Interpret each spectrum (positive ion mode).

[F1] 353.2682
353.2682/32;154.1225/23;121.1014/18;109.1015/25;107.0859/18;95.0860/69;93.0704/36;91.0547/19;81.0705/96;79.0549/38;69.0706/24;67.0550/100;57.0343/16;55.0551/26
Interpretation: Probably MG 18:3, C21H36O4, as [M+H]+. CE 27.5.
Peak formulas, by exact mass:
- 353.2682 C21H37O4+ (precursor)
- 121.1014 C9H13+
- 109.1015 C8H13+
- 107.0859 C8H11+
- 95.0860 C7H11+
- 93.0704 C7H9+
- 91.0547 C7H7+
- 81.0705 C6H9+
- 79.0549 C6H7+
- 69.0706 C5H9+
- 67.0550 C5H7+
- 57.0343 C3H5O+
- 55.0551 C4H7+

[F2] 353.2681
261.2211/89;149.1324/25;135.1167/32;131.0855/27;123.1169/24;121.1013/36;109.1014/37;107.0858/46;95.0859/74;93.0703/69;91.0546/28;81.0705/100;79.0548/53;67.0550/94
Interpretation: A weak lead: MG 18:3, C21H36O4, [M+H]+. CE 27.5.
Peak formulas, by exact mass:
- 261.2211 C18H29O+ (loss of C3H8O3)
- 149.1324 C11H17+
- 135.1167 C10H15+
- 131.0855 C10H11+
- 123.1169 C9H15+
- 121.1013 C9H13+
- 109.1014 C8H13+
- 107.0858 C8H11+
- 95.0859 C7H11+
- 93.0703 C7H9+
- 91.0546 C7H7+
- 81.0705 C6H9+
- 79.0548 C6H7+
- 67.0550 C5H7+

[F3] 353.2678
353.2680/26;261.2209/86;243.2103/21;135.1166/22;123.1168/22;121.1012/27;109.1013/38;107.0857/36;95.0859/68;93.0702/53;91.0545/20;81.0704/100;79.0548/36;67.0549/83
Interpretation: A weak lead: MG 18:3, C21H36O4, [M+H]+. CE 27.5.
Peak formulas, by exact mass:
- 353.2680 C21H37O4+ (precursor)
- 261.2209 C18H29O+ (loss of C3H8O3)
- 243.2103 C18H27+
- 135.1166 C10H15+
- 123.1168 C9H15+
- 121.1012 C9H13+
- 109.1013 C8H13+
- 107.0857 C8H11+
- 95.0859 C7H11+
- 93.0702 C7H9+
- 91.0545 C7H7+
- 81.0704 C6H9+
- 79.0548 C6H7+
- 67.0549 C5H7+

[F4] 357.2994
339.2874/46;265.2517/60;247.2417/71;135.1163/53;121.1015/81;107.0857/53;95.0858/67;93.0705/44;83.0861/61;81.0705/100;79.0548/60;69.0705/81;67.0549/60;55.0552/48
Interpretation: A weak lead: MG 18:1, C21H40O4, [M+H]+. CE 27.5.
Peak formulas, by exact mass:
- 247.2417 C18H31+
- 135.1163 C10H15+
- 121.1015 C9H13+
- 107.0857 C8H11+
- 95.0858 C7H11+
- 93.0705 C7H9+
- 83.0861 C6H11+
- 81.0705 C6H9+
- 79.0548 C6H7+
- 69.0705 C5H9+
- 67.0549 C5H7+
- 55.0552 C4H7+

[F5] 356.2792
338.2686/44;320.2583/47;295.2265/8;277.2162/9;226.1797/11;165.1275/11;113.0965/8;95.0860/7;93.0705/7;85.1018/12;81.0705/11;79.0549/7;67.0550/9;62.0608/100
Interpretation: Ion C20H38NO4+, likely [M+H]+ of C20H37NO4; structure open. CE 27.5.
Peak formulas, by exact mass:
- 320.2583 C20H34NO2+ (loss of 2 H2O)
- 295.2265 C18H31O3+ (loss of C2H7NO)
- 277.2162 C18H29O2+ (loss of C2H9NO2)
- 226.1797 C13H24NO2+
- 165.1275 C11H17O+
- 113.0965 C7H13O+
- 95.0860 C7H11+
- 93.0705 C7H9+
- 85.1018 C6H13+
- 81.0705 C6H9+
- 79.0549 C6H7+
- 67.0550 C5H7+
- 62.0608 C2H8NO+

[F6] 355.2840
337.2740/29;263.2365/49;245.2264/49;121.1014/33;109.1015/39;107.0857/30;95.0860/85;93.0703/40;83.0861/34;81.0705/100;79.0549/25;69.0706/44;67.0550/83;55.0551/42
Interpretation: Ion C21H39O4+, likely [M+H]+ of C21H38O4; structure open. CE 27.5.
Peak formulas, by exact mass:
- 337.2740 C21H37O3+ (loss of H2O)
- 263.2365 C18H31O+ (loss of C3H8O3)
- 245.2264 C18H29+
- 121.1014 C9H13+
- 109.1015 C8H13+
- 107.0857 C8H11+
- 95.0860 C7H11+
- 93.0703 C7H9+
- 83.0861 C6H11+
- 81.0705 C6H9+
- 79.0549 C6H7+
- 69.0706 C5H9+
- 67.0550 C5H7+
- 55.0551 C4H7+

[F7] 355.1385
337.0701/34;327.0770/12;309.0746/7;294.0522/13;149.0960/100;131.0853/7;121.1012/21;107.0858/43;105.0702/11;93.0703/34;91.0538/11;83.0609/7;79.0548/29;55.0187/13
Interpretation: Ion C17H23O8+, likely [M+H]+ of C17H22O8; structure open. CE 27.5.
Peak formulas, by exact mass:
- 149.0960 C10H13O+
- 131.0853 C10H11+
- 121.1012 C9H13+
- 107.0858 C8H11+
- 105.0702 C8H9+
- 93.0703 C7H9+
- 91.0538 C7H7+
- 79.0548 C6H7+
- 55.0187 C3H3O+

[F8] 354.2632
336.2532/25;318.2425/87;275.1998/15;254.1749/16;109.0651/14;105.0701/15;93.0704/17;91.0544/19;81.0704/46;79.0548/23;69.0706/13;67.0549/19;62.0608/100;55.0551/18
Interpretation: Ion C20H36NO4+, likely [M+H]+ of C20H35NO4; structure open. CE 27.5.
Peak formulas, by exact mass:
- 336.2532 C20H34NO3+ (loss of H2O)
- 318.2425 C20H32NO2+ (loss of 2 H2O)
- 254.1749 C14H24NO3+
- 109.0651 C7H9O+
- 105.0701 C8H9+
- 93.0704 C7H9+
- 91.0544 C7H7+
- 81.0704 C6H9+
- 79.0548 C6H7+
- 69.0706 C5H9+
- 67.0549 C5H7+
- 62.0608 C2H8NO+
- 55.0551 C4H7+

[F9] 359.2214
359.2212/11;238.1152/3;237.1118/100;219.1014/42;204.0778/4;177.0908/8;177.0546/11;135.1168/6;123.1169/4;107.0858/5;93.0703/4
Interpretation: Ion C22H31O4+, likely [M+H]+ of C22H30O4; structure open. CE 27.5.
Peak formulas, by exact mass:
- 359.2212 C22H31O4+ (precursor)
- 237.1118 C13H17O4+
- 219.1014 C13H15O3+
- 177.0908 C11H13O2+
- 177.0546 C10H9O3+
- 135.1168 C10H15+
- 123.1169 C9H15+
- 107.0858 C8H11+
- 93.0703 C7H9+

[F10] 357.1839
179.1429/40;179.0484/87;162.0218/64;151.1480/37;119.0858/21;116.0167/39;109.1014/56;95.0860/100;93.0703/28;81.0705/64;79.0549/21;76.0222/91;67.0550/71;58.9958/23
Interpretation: Ion C17H29N2O4S+, likely [M+H]+ of C17H28N2O4S; structure open. CE 27.5.
Peak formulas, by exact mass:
- 179.1429 C12H19O+
- 179.0484 C5H11N2O3S+
- 162.0218 C5H8NO3S+
- 151.1480 C11H19+
- 119.0858 C9H11+
- 116.0167 C4H6NOS+
- 109.1014 C8H13+
- 95.0860 C7H11+
- 93.0703 C7H9+
- 81.0705 C6H9+
- 79.0549 C6H7+
- 76.0222 C2H6NS+
- 67.0550 C5H7+
- 58.9958 C2H3S+

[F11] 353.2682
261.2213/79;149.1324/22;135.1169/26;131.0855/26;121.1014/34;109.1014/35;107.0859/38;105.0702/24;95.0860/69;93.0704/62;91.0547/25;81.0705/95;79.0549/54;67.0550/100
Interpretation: A weak lead: MG 18:3, C21H36O4, [M+H]+. CE 27.5.
Peak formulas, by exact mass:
- 261.2213 C18H29O+ (loss of C3H8O3)
- 149.1324 C11H17+
- 135.1169 C10H15+
- 131.0855 C10H11+
- 121.1014 C9H13+
- 109.1014 C8H13+
- 107.0859 C8H11+
- 105.0702 C8H9+
- 95.0860 C7H11+
- 93.0704 C7H9+
- 91.0547 C7H7+
- 81.0705 C6H9+
- 79.0549 C6H7+
- 67.0550 C5H7+

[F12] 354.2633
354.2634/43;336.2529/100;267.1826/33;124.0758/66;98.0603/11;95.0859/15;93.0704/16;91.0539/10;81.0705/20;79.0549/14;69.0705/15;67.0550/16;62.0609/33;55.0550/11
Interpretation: Composition C20H36NO4+; not identified further. CE 27.5.
Peak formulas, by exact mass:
- 354.2634 C20H36NO4+ (precursor)
- 267.1826 C15H25NO3+•
- 124.0758 C7H10NO+
- 98.0603 C5H8NO+
- 95.0859 C7H11+
- 93.0704 C7H9+
- 91.0539 C7H7+
- 81.0705 C6H9+
- 79.0549 C6H7+
- 69.0705 C5H9+
- 67.0550 C5H7+
- 62.0609 C2H8NO+
- 55.0550 C4H7+

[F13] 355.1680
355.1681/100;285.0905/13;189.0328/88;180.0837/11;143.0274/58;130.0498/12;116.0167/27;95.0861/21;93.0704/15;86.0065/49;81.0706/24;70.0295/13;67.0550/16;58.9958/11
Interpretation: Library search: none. Candidate ion formulas, none certain: C17H27N2O4S+ (78% of fragment height). If right, neutral C17H26N2O4S, [M+H]+. If C17H27N2O4S+: peaks explained: 285.0905 C12H17N2O4S+, 189.0328 C6H9N2O3S+, 180.0837 C10H14NS+, 143.0274 C5H7N2OS+, 130.0498 C5H8NO3+, 116.0167 C4H6NOS+, 95.0861 C7H11+, 93.0704 C7H9+, 86.0065 C3H4NS+, 81.0706 C6H9+, 70.0295 C3H4NO+, 67.0550 C5H7+, 58.9958 C2H3S+. CE 27.5.

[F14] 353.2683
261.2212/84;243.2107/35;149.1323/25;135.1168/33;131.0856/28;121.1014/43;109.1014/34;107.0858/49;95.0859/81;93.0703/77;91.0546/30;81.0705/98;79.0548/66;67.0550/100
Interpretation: A weak lead: MG 18:3, C21H36O4, [M+H]+. CE 27.5.
Peak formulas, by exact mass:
- 261.2212 C18H29O+ (loss of C3H8O3)
- 243.2107 C18H27+
- 149.1323 C11H17+
- 135.1168 C10H15+
- 131.0856 C10H11+
- 121.1014 C9H13+
- 109.1014 C8H13+
- 107.0858 C8H11+
- 95.0859 C7H11+
- 93.0703 C7H9+
- 91.0546 C7H7+
- 81.0705 C6H9+
- 79.0548 C6H7+
- 67.0550 C5H7+

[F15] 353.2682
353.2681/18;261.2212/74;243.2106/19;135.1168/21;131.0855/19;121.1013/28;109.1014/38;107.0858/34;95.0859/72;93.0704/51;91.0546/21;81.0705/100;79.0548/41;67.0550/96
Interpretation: A weak lead: MG 18:3, C21H36O4, [M+H]+. CE 27.5.
Peak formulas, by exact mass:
- 353.2681 C21H37O4+ (precursor)
- 261.2212 C18H29O+ (loss of C3H8O3)
- 243.2106 C18H27+
- 135.1168 C10H15+
- 131.0855 C10H11+
- 121.1013 C9H13+
- 109.1014 C8H13+
- 107.0858 C8H11+
- 95.0859 C7H11+
- 93.0704 C7H9+
- 91.0546 C7H7+
- 81.0705 C6H9+
- 79.0548 C6H7+
- 67.0550 C5H7+

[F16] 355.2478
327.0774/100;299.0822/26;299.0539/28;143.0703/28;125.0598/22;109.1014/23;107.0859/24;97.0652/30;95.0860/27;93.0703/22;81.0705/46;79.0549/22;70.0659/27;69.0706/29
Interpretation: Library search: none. Formula: undetermined. Low-mass fragments fit 143.0703 C7H11O3+, 125.0598 C7H9O2+, 109.1014 C8H13+, 107.0859 C8H11+, 97.0652 C6H9O+, 95.0860 C7H11+, 93.0703 C7H9+, 81.0705 C6H9+. CE 27.5.

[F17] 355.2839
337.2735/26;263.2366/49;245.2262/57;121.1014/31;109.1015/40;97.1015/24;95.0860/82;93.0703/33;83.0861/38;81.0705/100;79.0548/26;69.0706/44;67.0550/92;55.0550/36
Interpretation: Ion C21H39O4+, likely [M+H]+ of C21H38O4; structure open. CE 27.5.
Peak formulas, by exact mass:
- 337.2735 C21H37O3+ (loss of H2O)
- 263.2366 C18H31O+ (loss of C3H8O3)
- 245.2262 C18H29+
- 121.1014 C9H13+
- 109.1015 C8H13+
- 97.1015 C7H13+
- 95.0860 C7H11+
- 93.0703 C7H9+
- 83.0861 C6H11+
- 81.0705 C6H9+
- 79.0548 C6H7+
- 69.0706 C5H9+
- 67.0550 C5H7+
- 55.0550 C4H7+

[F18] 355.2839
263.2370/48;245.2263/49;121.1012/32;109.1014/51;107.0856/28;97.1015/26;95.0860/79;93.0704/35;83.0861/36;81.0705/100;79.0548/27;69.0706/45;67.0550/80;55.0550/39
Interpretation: Ion C21H39O4+, likely [M+H]+ of C21H38O4; structure open. CE 27.5.
Peak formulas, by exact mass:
- 263.2370 C18H31O+ (loss of C3H8O3)
- 245.2263 C18H29+
- 121.1012 C9H13+
- 109.1014 C8H13+
- 107.0856 C8H11+
- 97.1015 C7H13+
- 95.0860 C7H11+
- 93.0704 C7H9+
- 83.0861 C6H11+
- 81.0705 C6H9+
- 79.0548 C6H7+
- 69.0706 C5H9+
- 67.0550 C5H7+
- 55.0550 C4H7+

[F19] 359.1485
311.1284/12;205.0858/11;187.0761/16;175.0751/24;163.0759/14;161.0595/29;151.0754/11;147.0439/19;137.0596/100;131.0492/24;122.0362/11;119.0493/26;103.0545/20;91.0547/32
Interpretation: Tentatively COc1cc(C(O)C(CO)Oc2ccc(C=CCO)cc2OC)ccc1O (C20H24O7, [M+H-H2O]+). CE 27.5.
Peak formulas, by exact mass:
- 311.1284 C19H19O4+ (loss of CH4O2)
- 205.0858 C12H13O3+
- 187.0761 C12H11O2+
- 175.0751 C11H11O2+
- 163.0759 C10H11O2+
- 161.0595 C10H9O2+
- 151.0754 C9H11O2+
- 147.0439 C9H7O2+
- 137.0596 C8H9O2+
- 131.0492 C9H7O+
- 122.0362 C7H6O2+•
- 119.0493 C8H7O+
- 103.0545 C8H7+
- 91.0547 C7H7+
Candidates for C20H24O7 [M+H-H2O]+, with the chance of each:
- 57% COc1cc(C(O)C(CO)Oc2ccc(C=CCO)cc2OC)ccc1O
- 43% none of these

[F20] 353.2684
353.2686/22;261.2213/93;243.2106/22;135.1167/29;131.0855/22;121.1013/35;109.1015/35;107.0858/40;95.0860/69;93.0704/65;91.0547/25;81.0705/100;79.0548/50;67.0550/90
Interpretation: A weak lead: MG 18:3, C21H36O4, [M+H]+. CE 27.5.
Peak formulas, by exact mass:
- 353.2686 C21H37O4+ (precursor)
- 261.2213 C18H29O+ (loss of C3H8O3)
- 243.2106 C18H27+
- 135.1167 C10H15+
- 131.0855 C10H11+
- 121.1013 C9H13+
- 109.1015 C8H13+
- 107.0858 C8H11+
- 95.0860 C7H11+
- 93.0704 C7H9+
- 91.0547 C7H7+
- 81.0705 C6H9+
- 79.0548 C6H7+
- 67.0550 C5H7+

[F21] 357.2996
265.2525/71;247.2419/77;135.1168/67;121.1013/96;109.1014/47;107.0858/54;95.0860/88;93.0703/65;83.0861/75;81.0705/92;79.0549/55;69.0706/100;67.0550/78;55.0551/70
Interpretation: A weak lead: MG 18:1, C21H40O4, [M+H]+. CE 27.5.
Peak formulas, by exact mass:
- 265.2525 C18H33O+ (loss of C3H8O3)
- 247.2419 C18H31+
- 135.1168 C10H15+
- 121.1013 C9H13+
- 109.1014 C8H13+
- 107.0858 C8H11+
- 95.0860 C7H11+
- 93.0703 C7H9+
- 83.0861 C6H11+
- 81.0705 C6H9+
- 79.0549 C6H7+
- 69.0706 C5H9+
- 67.0550 C5H7+
- 55.0551 C4H7+

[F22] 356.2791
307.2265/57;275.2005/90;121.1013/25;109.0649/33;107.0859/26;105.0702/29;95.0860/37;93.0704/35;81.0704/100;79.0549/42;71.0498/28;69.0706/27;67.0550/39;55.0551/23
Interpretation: Ion C20H38NO4+, likely [M+NH4]+ of C20H34O4; structure open. CE 27.5.
Peak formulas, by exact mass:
- 307.2265 C19H31O3+ (loss of CH7NO)
- 275.2005 C18H27O2+ (loss of C2H11NO2)
- 121.1013 C9H13+
- 109.0649 C7H9O+
- 107.0859 C8H11+
- 105.0702 C8H9+
- 95.0860 C7H11+
- 93.0704 C7H9+
- 81.0704 C6H9+
- 79.0549 C6H7+
- 71.0498 C4H7O+
- 69.0706 C5H9+
- 67.0550 C5H7+
- 55.0551 C4H7+

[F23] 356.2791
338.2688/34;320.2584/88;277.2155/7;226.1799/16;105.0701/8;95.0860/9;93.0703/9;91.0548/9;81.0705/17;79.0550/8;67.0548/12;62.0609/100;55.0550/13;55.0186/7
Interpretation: Ion C20H38NO4+, likely [M+H]+ of C20H37NO4; structure open. Likely class: Organonitrogen compounds. CE 27.5.
Peak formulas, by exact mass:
- 338.2688 C20H36NO3+ (loss of H2O)
- 320.2584 C20H34NO2+ (loss of 2 H2O)
- 226.1799 C13H24NO2+
- 105.0701 C8H9+
- 95.0860 C7H11+
- 93.0703 C7H9+
- 91.0548 C7H7+
- 81.0705 C6H9+
- 79.0550 C6H7+
- 67.0548 C5H7+
- 62.0609 C2H8NO+
- 55.0550 C4H7+
- 55.0186 C3H3O+

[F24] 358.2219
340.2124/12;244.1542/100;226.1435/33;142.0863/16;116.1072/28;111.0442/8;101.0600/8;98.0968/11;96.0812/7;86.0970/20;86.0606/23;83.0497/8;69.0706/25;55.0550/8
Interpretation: Ion C18H32NO6+, likely [M+H]+ of C18H31NO6; structure open. CE 27.5.
Peak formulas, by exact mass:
- 340.2124 C18H30NO5+ (loss of H2O)
- 244.1542 C12H22NO4+
- 226.1435 C12H20NO3+
- 142.0863 C7H12NO2+
- 116.1072 C6H14NO+
- 111.0442 C6H7O2+
- 101.0600 C5H9O2+
- 98.0968 C6H12N+
- 96.0812 C6H10N+
- 86.0970 C5H12N+
- 86.0606 C4H8NO+
- 83.0497 C5H7O+
- 69.0706 C5H9+
- 55.0550 C4H7+

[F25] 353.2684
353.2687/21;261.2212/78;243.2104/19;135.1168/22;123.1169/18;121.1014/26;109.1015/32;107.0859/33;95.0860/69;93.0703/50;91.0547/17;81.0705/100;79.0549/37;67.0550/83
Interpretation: A weak lead: MG 18:3, C21H36O4, [M+H]+. CE 27.5.
Peak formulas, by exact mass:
- 353.2687 C21H37O4+ (precursor)
- 261.2212 C18H29O+ (loss of C3H8O3)
- 243.2104 C18H27+
- 135.1168 C10H15+
- 123.1169 C9H15+
- 121.1014 C9H13+
- 109.1015 C8H13+
- 107.0859 C8H11+
- 95.0860 C7H11+
- 93.0703 C7H9+
- 91.0547 C7H7+
- 81.0705 C6H9+
- 79.0549 C6H7+
- 67.0550 C5H7+

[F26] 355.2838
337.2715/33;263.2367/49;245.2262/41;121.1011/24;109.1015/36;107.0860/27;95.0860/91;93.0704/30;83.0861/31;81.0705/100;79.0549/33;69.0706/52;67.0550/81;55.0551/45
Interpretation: Composition C21H39O4+; not identified further. CE 27.5.
Peak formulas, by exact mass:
- 263.2367 C18H31O+ (loss of C3H8O3)
- 245.2262 C18H29+
- 121.1011 C9H13+
- 109.1015 C8H13+
- 107.0860 C8H11+
- 95.0860 C7H11+
- 93.0704 C7H9+
- 83.0861 C6H11+
- 81.0705 C6H9+
- 79.0549 C6H7+
- 69.0706 C5H9+
- 67.0550 C5H7+
- 55.0551 C4H7+

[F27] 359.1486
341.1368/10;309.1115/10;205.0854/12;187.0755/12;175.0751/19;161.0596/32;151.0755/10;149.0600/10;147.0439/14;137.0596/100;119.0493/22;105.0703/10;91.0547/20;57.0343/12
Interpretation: Tentatively COc1cc(C(O)C(CO)Oc2ccc(C=CCO)cc2OC)ccc1O (C20H24O7, [M+H-H2O]+). CE 27.5.
Peak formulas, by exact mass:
- 205.0854 C12H13O3+
- 187.0755 C12H11O2+
- 175.0751 C11H11O2+
- 161.0596 C10H9O2+
- 151.0755 C9H11O2+
- 149.0600 C9H9O2+
- 147.0439 C9H7O2+
- 137.0596 C8H9O2+
- 119.0493 C8H7O+
- 105.0703 C8H9+
- 91.0547 C7H7+
- 57.0343 C3H5O+
Candidates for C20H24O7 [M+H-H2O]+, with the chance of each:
- 57% COc1cc(C(O)C(CO)Oc2ccc(C=CCO)cc2OC)ccc1O
- 43% none of these

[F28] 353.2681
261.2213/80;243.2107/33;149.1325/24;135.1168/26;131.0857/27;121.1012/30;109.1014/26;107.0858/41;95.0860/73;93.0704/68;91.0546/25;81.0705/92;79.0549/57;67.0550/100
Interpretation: A weak lead: MG 18:3, C21H36O4, [M+H]+. CE 27.5.
Peak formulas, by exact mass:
- 261.2213 C18H29O+ (loss of C3H8O3)
- 243.2107 C18H27+
- 149.1325 C11H17+
- 135.1168 C10H15+
- 131.0857 C10H11+
- 121.1012 C9H13+
- 109.1014 C8H13+
- 107.0858 C8H11+
- 95.0860 C7H11+
- 93.0704 C7H9+
- 91.0546 C7H7+
- 81.0705 C6H9+
- 79.0549 C6H7+
- 67.0550 C5H7+

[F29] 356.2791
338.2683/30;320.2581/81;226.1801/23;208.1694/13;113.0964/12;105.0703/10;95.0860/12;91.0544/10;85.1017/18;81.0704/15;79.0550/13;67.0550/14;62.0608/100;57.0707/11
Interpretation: Ion C20H38NO4+, likely [M+H]+ of C20H37NO4; structure open. CE 27.5.
Peak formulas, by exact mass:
- 320.2581 C20H34NO2+ (loss of 2 H2O)
- 226.1801 C13H24NO2+
- 208.1694 C13H22NO+
- 113.0964 C7H13O+
- 105.0703 C8H9+
- 95.0860 C7H11+
- 91.0544 C7H7+
- 85.1017 C6H13+
- 81.0704 C6H9+
- 79.0550 C6H7+
- 67.0550 C5H7+
- 62.0608 C2H8NO+
- 57.0707 C4H9+

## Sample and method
Source given for the study: Passiflora edulis
Mass spectrometer: Q Exactive
Data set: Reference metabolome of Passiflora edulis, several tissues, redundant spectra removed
